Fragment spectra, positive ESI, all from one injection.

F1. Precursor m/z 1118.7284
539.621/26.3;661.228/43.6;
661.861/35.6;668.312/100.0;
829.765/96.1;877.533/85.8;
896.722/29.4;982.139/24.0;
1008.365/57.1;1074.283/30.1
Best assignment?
Ion formula probably C60H96N9O11+. Another ion of the same compound would help confirm this. Much of the strong signal is not assigned to this ion. tR 42.2 min. Collision energy 35.

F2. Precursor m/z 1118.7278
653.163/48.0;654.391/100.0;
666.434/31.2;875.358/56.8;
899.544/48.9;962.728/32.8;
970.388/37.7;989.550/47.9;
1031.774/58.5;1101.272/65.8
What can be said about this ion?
Ion formula probably C60H96N9O11+. Another ion of the same compound would help confirm this. tR 42.3 min. Collision energy 35.

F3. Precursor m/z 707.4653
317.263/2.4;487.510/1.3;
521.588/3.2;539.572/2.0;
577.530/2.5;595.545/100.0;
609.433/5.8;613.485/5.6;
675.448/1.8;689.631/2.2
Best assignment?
Ion formula probably C38H69NaO8P+. Another ion of the same compound would help confirm this. Much of the strong signal is not assigned to this ion. tR 42.3 min. Collision energy 35.

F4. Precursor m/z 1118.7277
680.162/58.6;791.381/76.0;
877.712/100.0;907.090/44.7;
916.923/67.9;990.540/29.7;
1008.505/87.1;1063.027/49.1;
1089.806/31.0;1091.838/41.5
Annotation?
Ion formula probably C60H96N9O11+. Another ion of the same compound would help confirm this. Much of the strong signal is not assigned to this ion. tR 42.3 min. Collision energy 35.

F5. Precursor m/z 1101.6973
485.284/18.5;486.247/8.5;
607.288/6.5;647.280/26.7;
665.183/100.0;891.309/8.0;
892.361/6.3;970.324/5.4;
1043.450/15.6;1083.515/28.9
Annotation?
Ion formula probably C60H93N8O11+. This scan alone may not settle the call. Much of the strong signal is not assigned to this ion. tR 42.3 min. Collision energy 35.

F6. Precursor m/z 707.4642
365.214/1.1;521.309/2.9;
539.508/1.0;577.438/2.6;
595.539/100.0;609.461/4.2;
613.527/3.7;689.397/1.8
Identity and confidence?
Ion formula probably C38H69NaO8P+. Another ion of the same compound would help confirm this. Much of the strong signal is not assigned to this ion. tR 42.3 min. Collision energy 35.

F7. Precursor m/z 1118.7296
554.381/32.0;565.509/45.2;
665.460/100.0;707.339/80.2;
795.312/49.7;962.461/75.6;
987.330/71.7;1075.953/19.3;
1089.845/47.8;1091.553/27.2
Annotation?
Ion formula probably C60H96N9O11+. Another ion of the same compound would help confirm this. Much of the strong signal is not assigned to this ion. tR 42.4 min. Collision energy 35.

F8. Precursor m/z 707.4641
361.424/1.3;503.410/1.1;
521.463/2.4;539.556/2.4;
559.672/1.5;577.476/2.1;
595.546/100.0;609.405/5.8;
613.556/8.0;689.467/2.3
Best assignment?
Ion formula probably C38H69NaO8P+. Another ion of the same compound would help confirm this. Much of the strong signal is not assigned to this ion. tR 42.4 min. Collision energy 35.

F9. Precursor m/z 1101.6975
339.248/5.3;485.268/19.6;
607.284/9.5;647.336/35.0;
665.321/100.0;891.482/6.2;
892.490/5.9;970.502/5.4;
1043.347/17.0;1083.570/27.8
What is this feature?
[M+H]+ of C60H92N8O11; a weak lead is Aureobasidin A, CCC(C)C1NC(=O)C2CCCN2C(=O)C(Cc2ccccc2)N(C)C(=O)C(Cc2ccccc2)NC(=O)C(C(C)C)N(C)C(=O)C(C(C)CC)OC(=O)C(C(C)(C)O)N(C)C(=O)C(CC(C)C)NC(=O)C(C(C)C)N(C)C1=O or something close to it. This scan alone may not settle the call. Confidence 0.52. tR 42.4 min. Collision energy 35.
Ranked candidates for C60H92N8O11 [M+H]+: Aureobasidin A, CCC(C)C1NC(=O)C2CCCN2C(=O)C(Cc2ccccc2)N(C)C(=O)C(Cc2ccccc2)NC(=O)C(C(C)C)N(C)C(=O)C(C(C)CC)OC(=O)C(C(C)(C)O)N(C)C(=O)C(CC(C)C)NC(=O)C(C(C)C)N(C)C1=O (52%) | CCC(C)C1OC(=O)C(C(C)(C)O)N(C)C(=O)C(CC(C)C)NC(=O)C(C(C)C)N(C)C(=O)C(CC(C)C)NC(=O)C2CCCN2C(=O)C(Cc2ccccc2)N(C)C(=O)C(Cc2ccccc2)NC(=O)C(C(C)C)N(C)C1=O (6%) | CCC(C)C1NC(=O)C2CCCN2C(=O)C(Cc2ccccc2)N(C)C(=O)C(Cc2ccccc2)NC(=O)C(C(C)C)N(C)C(=O)C(C(C)CC)OC(=O)C(C(C)CO)N(C)C(=O)C(CC(C)C)NC(=O)C(C(C)C)N(C)C1=O (3%) | CCC(C)C1NC(=O)C2CCCN2C(=O)C(Cc2ccccc2)N(C)C(=O)C(Cc2ccccc2)NC(=O)C(C(C)C)N(C)C(=O)C(C(C)CC)OC(=O)C(C(O)CC)N(C)C(=O)C(CC(C)C)NC(=O)C(C(C)C)N(C)C1=O (3%) | other (36%)
Peak formulas, by exact mass: 891.482 C47H67N6O11+ | 892.490 C46H66N7O11+

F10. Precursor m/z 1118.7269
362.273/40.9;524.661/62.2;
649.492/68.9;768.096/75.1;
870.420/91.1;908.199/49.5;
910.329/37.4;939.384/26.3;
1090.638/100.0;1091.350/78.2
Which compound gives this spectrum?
Ion formula probably C60H96N9O11+. Another ion of the same compound would help confirm this. Much of the strong signal is not assigned to this ion. tR 42.4 min. Collision energy 35.

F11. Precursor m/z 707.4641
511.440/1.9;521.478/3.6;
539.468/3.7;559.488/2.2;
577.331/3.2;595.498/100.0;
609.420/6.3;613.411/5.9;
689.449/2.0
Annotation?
Ion formula probably C38H69NaO8P+. Another ion of the same compound would help confirm this. tR 42.4 min. Collision energy 35.

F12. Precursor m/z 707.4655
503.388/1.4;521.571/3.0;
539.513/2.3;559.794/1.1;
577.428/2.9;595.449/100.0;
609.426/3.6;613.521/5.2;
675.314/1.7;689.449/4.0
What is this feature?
A weak lead: PA 35:3, C38H69O8P, [M+Na]+. Another ion of the same compound would help confirm this. Confidence 0.59. tR 42.4 min. Collision energy 35.

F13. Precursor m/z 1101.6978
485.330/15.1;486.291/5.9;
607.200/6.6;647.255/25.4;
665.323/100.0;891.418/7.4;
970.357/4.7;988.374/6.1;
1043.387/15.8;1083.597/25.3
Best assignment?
[M+H]+ of C60H92N8O11; a weak lead is Aureobasidin A, CCC(C)C1NC(=O)C2CCCN2C(=O)C(Cc2ccccc2)N(C)C(=O)C(Cc2ccccc2)NC(=O)C(C(C)C)N(C)C(=O)C(C(C)CC)OC(=O)C(C(C)(C)O)N(C)C(=O)C(CC(C)C)NC(=O)C(C(C)C)N(C)C1=O or something close to it. This scan alone may not settle the call. Confidence 0.52. tR 42.5 min. Collision energy 35.
Ranked candidates for C60H92N8O11 [M+H]+: Aureobasidin A, CCC(C)C1NC(=O)C2CCCN2C(=O)C(Cc2ccccc2)N(C)C(=O)C(Cc2ccccc2)NC(=O)C(C(C)C)N(C)C(=O)C(C(C)CC)OC(=O)C(C(C)(C)O)N(C)C(=O)C(CC(C)C)NC(=O)C(C(C)C)N(C)C1=O (52%) | CCC(C)C1OC(=O)C(C(C)(C)O)N(C)C(=O)C(CC(C)C)NC(=O)C(C(C)C)N(C)C(=O)C(CC(C)C)NC(=O)C2CCCN2C(=O)C(Cc2ccccc2)N(C)C(=O)C(Cc2ccccc2)NC(=O)C(C(C)C)N(C)C1=O (6%) | CCC(C)C1NC(=O)C2CCCN2C(=O)C(Cc2ccccc2)N(C)C(=O)C(Cc2ccccc2)NC(=O)C(C(C)C)N(C)C(=O)C(C(C)CC)OC(=O)C(C(C)CO)N(C)C(=O)C(CC(C)C)NC(=O)C(C(C)C)N(C)C1=O (3%) | CCC(C)C1NC(=O)C2CCCN2C(=O)C(Cc2ccccc2)N(C)C(=O)C(Cc2ccccc2)NC(=O)C(C(C)C)N(C)C(=O)C(C(C)CC)OC(=O)C(C(O)CC)N(C)C(=O)C(CC(C)C)NC(=O)C(C(C)C)N(C)C1=O (3%) | other (36%)
Peak formulas, by exact mass: 607.200 C30H31N4O10+

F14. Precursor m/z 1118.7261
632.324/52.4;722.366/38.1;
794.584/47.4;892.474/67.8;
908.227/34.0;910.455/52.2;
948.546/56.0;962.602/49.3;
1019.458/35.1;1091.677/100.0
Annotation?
Ion formula probably C60H96N9O11+. Another ion of the same compound would help confirm this. Confidence 0.86. tR 42.5 min. Collision energy 35.
Peak formulas, by exact mass: 892.474 C46H66N7O11+

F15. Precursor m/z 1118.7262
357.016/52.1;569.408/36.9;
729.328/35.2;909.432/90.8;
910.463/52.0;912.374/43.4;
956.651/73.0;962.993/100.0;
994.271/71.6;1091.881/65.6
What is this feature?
Ion formula probably C60H96N9O11+. Another ion of the same compound would help confirm this. Much of the strong signal is not assigned to this ion. tR 42.5 min. Collision energy 35.

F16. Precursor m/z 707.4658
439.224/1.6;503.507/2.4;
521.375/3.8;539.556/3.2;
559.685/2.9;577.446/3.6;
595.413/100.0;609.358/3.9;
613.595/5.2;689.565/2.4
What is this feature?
A weak lead: PA 35:3, C38H69O8P, [M+Na]+. Another ion of the same compound would help confirm this. Confidence 0.63. tR 42.5 min. Collision energy 35.

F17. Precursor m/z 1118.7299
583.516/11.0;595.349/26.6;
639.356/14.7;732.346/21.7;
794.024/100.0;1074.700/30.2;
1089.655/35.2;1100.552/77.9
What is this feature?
Ion formula probably C60H96N9O11+. Another ion of the same compound would help confirm this. Much of the strong signal is not assigned to this ion. tR 42.5 min. Collision energy 35.

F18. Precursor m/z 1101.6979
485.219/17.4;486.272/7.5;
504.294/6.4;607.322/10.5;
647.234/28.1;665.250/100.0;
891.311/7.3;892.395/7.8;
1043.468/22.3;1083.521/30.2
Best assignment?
[M+H]+ of C60H92N8O11; a weak lead is Aureobasidin A, CCC(C)C1NC(=O)C2CCCN2C(=O)C(Cc2ccccc2)N(C)C(=O)C(Cc2ccccc2)NC(=O)C(C(C)C)N(C)C(=O)C(C(C)CC)OC(=O)C(C(C)(C)O)N(C)C(=O)C(CC(C)C)NC(=O)C(C(C)C)N(C)C1=O or something close to it. This scan alone may not settle the call. Confidence 0.52. tR 42.5 min. Collision energy 35.
Ranked candidates for C60H92N8O11 [M+H]+: Aureobasidin A, CCC(C)C1NC(=O)C2CCCN2C(=O)C(Cc2ccccc2)N(C)C(=O)C(Cc2ccccc2)NC(=O)C(C(C)C)N(C)C(=O)C(C(C)CC)OC(=O)C(C(C)(C)O)N(C)C(=O)C(CC(C)C)NC(=O)C(C(C)C)N(C)C1=O (52%) | CCC(C)C1OC(=O)C(C(C)(C)O)N(C)C(=O)C(CC(C)C)NC(=O)C(C(C)C)N(C)C(=O)C(CC(C)C)NC(=O)C2CCCN2C(=O)C(Cc2ccccc2)N(C)C(=O)C(Cc2ccccc2)NC(=O)C(C(C)C)N(C)C1=O (6%) | CCC(C)C1NC(=O)C2CCCN2C(=O)C(Cc2ccccc2)N(C)C(=O)C(Cc2ccccc2)NC(=O)C(C(C)C)N(C)C(=O)C(C(C)CC)OC(=O)C(C(C)CO)N(C)C(=O)C(CC(C)C)NC(=O)C(C(C)C)N(C)C1=O (3%) | CCC(C)C1NC(=O)C2CCCN2C(=O)C(Cc2ccccc2)N(C)C(=O)C(Cc2ccccc2)NC(=O)C(C(C)C)N(C)C(=O)C(C(C)CC)OC(=O)C(C(O)CC)N(C)C(=O)C(CC(C)C)NC(=O)C(C(C)C)N(C)C1=O (3%) | other (36%)
Peak formulas, by exact mass: 647.234 C33H35N4O10+

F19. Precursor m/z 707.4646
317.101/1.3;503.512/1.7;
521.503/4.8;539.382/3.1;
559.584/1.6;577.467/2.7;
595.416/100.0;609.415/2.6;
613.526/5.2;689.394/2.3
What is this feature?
Ion formula probably C38H69NaO8P+. Another ion of the same compound would help confirm this. tR 42.5 min. Collision energy 35.

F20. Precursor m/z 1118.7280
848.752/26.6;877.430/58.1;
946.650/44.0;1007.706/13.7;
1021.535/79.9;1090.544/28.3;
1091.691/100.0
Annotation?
Ion formula probably C60H96N9O11+. Another ion of the same compound would help confirm this. Confidence 0.80. tR 42.5 min. Collision energy 35.

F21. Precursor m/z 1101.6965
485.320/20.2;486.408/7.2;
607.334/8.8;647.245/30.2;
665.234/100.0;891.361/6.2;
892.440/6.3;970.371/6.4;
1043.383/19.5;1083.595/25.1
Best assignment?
[M+H]+ of C60H92N8O11; a weak lead is Aureobasidin A, CCC(C)C1NC(=O)C2CCCN2C(=O)C(Cc2ccccc2)N(C)C(=O)C(Cc2ccccc2)NC(=O)C(C(C)C)N(C)C(=O)C(C(C)CC)OC(=O)C(C(C)(C)O)N(C)C(=O)C(CC(C)C)NC(=O)C(C(C)C)N(C)C1=O or something close to it. Confidence 0.56. tR 42.5 min. Collision energy 35.
Ranked candidates for C60H92N8O11 [M+H]+: Aureobasidin A, CCC(C)C1NC(=O)C2CCCN2C(=O)C(Cc2ccccc2)N(C)C(=O)C(Cc2ccccc2)NC(=O)C(C(C)C)N(C)C(=O)C(C(C)CC)OC(=O)C(C(C)(C)O)N(C)C(=O)C(CC(C)C)NC(=O)C(C(C)C)N(C)C1=O (56%) | other (44%)
Peak formulas, by exact mass: 665.234 C30H33N8O10+

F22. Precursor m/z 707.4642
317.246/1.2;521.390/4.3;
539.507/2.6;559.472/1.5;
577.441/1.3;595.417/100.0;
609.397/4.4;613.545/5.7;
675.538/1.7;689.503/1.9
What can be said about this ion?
Ion formula probably C38H69NaO8P+. Another ion of the same compound would help confirm this. tR 42.6 min. Collision energy 35.

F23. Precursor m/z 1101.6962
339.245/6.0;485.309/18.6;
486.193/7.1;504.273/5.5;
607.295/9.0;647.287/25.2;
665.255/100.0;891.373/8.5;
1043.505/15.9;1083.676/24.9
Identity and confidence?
[M+H]+ of C60H92N8O11; a weak lead is Aureobasidin A, CCC(C)C1NC(=O)C2CCCN2C(=O)C(Cc2ccccc2)N(C)C(=O)C(Cc2ccccc2)NC(=O)C(C(C)C)N(C)C(=O)C(C(C)CC)OC(=O)C(C(C)(C)O)N(C)C(=O)C(CC(C)C)NC(=O)C(C(C)C)N(C)C1=O or something close to it. This scan alone may not settle the call. Confidence 0.52. tR 42.6 min. Collision energy 35.
Ranked candidates for C60H92N8O11 [M+H]+: Aureobasidin A, CCC(C)C1NC(=O)C2CCCN2C(=O)C(Cc2ccccc2)N(C)C(=O)C(Cc2ccccc2)NC(=O)C(C(C)C)N(C)C(=O)C(C(C)CC)OC(=O)C(C(C)(C)O)N(C)C(=O)C(CC(C)C)NC(=O)C(C(C)C)N(C)C1=O (52%) | CCC(C)C1OC(=O)C(C(C)(C)O)N(C)C(=O)C(CC(C)C)NC(=O)C(C(C)C)N(C)C(=O)C(CC(C)C)NC(=O)C2CCCN2C(=O)C(Cc2ccccc2)N(C)C(=O)C(Cc2ccccc2)NC(=O)C(C(C)C)N(C)C1=O (5%) | other (43%)
Peak formulas, by exact mass: 665.255 C32H37N6O10+ | 1083.676 C60H91N8O10+ (H2O lost)

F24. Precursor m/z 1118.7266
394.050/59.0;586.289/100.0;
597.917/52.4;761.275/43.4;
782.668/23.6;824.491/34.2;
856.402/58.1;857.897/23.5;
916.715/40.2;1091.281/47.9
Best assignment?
Ion formula probably C60H96N9O11+. Another ion of the same compound would help confirm this. Much of the strong signal is not assigned to this ion. tR 42.6 min. Collision energy 35.

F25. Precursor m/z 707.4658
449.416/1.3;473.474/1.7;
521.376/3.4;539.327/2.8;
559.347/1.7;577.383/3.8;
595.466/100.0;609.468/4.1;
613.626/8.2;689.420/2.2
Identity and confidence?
A weak lead: PA 35:3, C38H69O8P, [M+Na]+. Another ion of the same compound would help confirm this. Confidence 0.51. tR 42.6 min. Collision energy 35.

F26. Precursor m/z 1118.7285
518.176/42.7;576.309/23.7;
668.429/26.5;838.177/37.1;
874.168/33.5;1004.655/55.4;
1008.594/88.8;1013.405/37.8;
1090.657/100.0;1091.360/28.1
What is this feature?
Ion formula probably C60H96N9O11+. Another ion of the same compound would help confirm this. Much of the strong signal is not assigned to this ion. tR 42.6 min. Collision energy 35.

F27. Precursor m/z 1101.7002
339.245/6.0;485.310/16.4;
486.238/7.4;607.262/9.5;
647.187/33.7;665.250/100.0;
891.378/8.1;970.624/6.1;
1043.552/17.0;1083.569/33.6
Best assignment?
[M+H]+ of C60H92N8O11; a weak lead is Aureobasidin A, CCC(C)C1NC(=O)C2CCCN2C(=O)C(Cc2ccccc2)N(C)C(=O)C(Cc2ccccc2)NC(=O)C(C(C)C)N(C)C(=O)C(C(C)CC)OC(=O)C(C(C)(C)O)N(C)C(=O)C(CC(C)C)NC(=O)C(C(C)C)N(C)C1=O or something close to it. This scan alone may not settle the call. Confidence 0.52. tR 42.6 min. Collision energy 35.
Ranked candidates for C60H92N8O11 [M+H]+: Aureobasidin A, CCC(C)C1NC(=O)C2CCCN2C(=O)C(Cc2ccccc2)N(C)C(=O)C(Cc2ccccc2)NC(=O)C(C(C)C)N(C)C(=O)C(C(C)CC)OC(=O)C(C(C)(C)O)N(C)C(=O)C(CC(C)C)NC(=O)C(C(C)C)N(C)C1=O (52%) | CCC(C)C1OC(=O)C(C(C)(C)O)N(C)C(=O)C(CC(C)C)NC(=O)C(C(C)C)N(C)C(=O)C(CC(C)C)NC(=O)C2CCCN2C(=O)C(Cc2ccccc2)N(C)C(=O)C(Cc2ccccc2)NC(=O)C(C(C)C)N(C)C1=O (4%) | CCC(C)C1NC(=O)C2CCCN2C(=O)C(Cc2ccccc2)N(C)C(=O)C(Cc2ccccc2)NC(=O)C(C(C)C)N(C)C(=O)C(C(C)CC)OC(=O)C(C(O)CC)N(C)C(=O)C(CC(C)C)NC(=O)C(C(C)C)N(C)C1=O (3%) | other (41%)

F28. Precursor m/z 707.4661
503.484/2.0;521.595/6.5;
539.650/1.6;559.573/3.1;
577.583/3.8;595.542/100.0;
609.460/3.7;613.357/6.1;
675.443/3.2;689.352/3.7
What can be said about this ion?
Ion formula probably C38H69NaO8P+. Another ion of the same compound would help confirm this. Much of the strong signal is not assigned to this ion. tR 42.6 min. Collision energy 35.

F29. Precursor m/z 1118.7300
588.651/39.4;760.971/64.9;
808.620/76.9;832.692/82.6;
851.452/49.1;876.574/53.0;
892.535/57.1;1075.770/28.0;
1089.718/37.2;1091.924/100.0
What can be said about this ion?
Ion formula probably C60H96N9O11+. Another ion of the same compound would help confirm this. Confidence 0.72. tR 42.6 min. Collision energy 35.
Peak formulas, by exact mass: 851.452 C44H63N6O11+

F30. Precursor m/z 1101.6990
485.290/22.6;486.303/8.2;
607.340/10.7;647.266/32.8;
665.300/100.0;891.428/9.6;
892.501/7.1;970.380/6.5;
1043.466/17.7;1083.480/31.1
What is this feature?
[M+H]+ of C60H92N8O11; a weak lead is Aureobasidin A, CCC(C)C1NC(=O)C2CCCN2C(=O)C(Cc2ccccc2)N(C)C(=O)C(Cc2ccccc2)NC(=O)C(C(C)C)N(C)C(=O)C(C(C)CC)OC(=O)C(C(C)(C)O)N(C)C(=O)C(CC(C)C)NC(=O)C(C(C)C)N(C)C1=O or something close to it. This scan alone may not settle the call. Confidence 0.52. tR 42.6 min. Collision energy 35.
Ranked candidates for C60H92N8O11 [M+H]+: Aureobasidin A, CCC(C)C1NC(=O)C2CCCN2C(=O)C(Cc2ccccc2)N(C)C(=O)C(Cc2ccccc2)NC(=O)C(C(C)C)N(C)C(=O)C(C(C)CC)OC(=O)C(C(C)(C)O)N(C)C(=O)C(CC(C)C)NC(=O)C(C(C)C)N(C)C1=O (52%) | CCC(C)C1OC(=O)C(C(C)(C)O)N(C)C(=O)C(CC(C)C)NC(=O)C(C(C)C)N(C)C(=O)C(CC(C)C)NC(=O)C2CCCN2C(=O)C(Cc2ccccc2)N(C)C(=O)C(Cc2ccccc2)NC(=O)C(C(C)C)N(C)C1=O (4%) | CCC(C)C1NC(=O)C2CCCN2C(=O)C(Cc2ccccc2)N(C)C(=O)C(Cc2ccccc2)NC(=O)C(C(C)C)N(C)C(=O)C(C(C)CC)OC(=O)C(C(O)CC)N(C)C(=O)C(CC(C)C)NC(=O)C(C(C)C)N(C)C1=O (3%) | other (41%)
Peak formulas, by exact mass: 892.501 C48H70N5O11+

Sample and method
Source given for the study: Brassica oleracea var. capitata
Instrument: LTQ-FT (Thermo Fisher Scientific)
This injection: cultivar: Satsuki Jouou; organism: Brassica oleracea var. capitata; tissue: leaf
Dataset: Comparison of leaf metabolites among cabbage varieties
